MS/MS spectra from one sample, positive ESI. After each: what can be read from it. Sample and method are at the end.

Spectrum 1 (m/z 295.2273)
{295.2263, 45} [C18H31O3+ (precursor)]|{277.2172, 96} [C18H29O2+]|{158.9640, 48}|{151.1118, 40} [C10H15O+]|{125.0964, 29} [C8H13O+]|{121.1018, 24} [C9H13+]|{107.0859, 24} [C8H11+]|{99.0807, 35} [C6H11O+]|{97.1014, 29} [C7H13+]|{95.0856, 43} [C7H11+]|{93.0704, 26} [C7H9+]|{90.9767, 100}|{83.0860, 26} [C6H11+]|{81.0704, 25} [C6H9+]
ID: Composition C18H31O3+; not identified further. Confidence 1.00. Retention time: 3.6 min.

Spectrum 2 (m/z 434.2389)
{237.1489, 37} [C14H21O3+]|{181.0862, 100} [C10H13O3+]|{135.0807, 13} [C9H11O+]
ID: C20H36NO9+; most likely C20H32O9 as [M+NH4]+. No structure assigned. Confidence 0.74. Retention time: 3.1 min.

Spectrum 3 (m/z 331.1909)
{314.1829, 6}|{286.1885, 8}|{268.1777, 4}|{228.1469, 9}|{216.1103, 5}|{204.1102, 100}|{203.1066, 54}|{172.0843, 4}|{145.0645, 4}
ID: Ion formula probably C20H27O4+. Some main peaks are unassigned, so the spectrum may be mixed. Retention time: 4.0 min.

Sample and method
Organism: Mus musculus
Instrument: Q Exactive
Preparation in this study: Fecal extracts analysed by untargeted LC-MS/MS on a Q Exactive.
Treatment: vehicle
Medium: high-fat diet
Material: feces
Title: BSH diet mouse fecal QE
Repository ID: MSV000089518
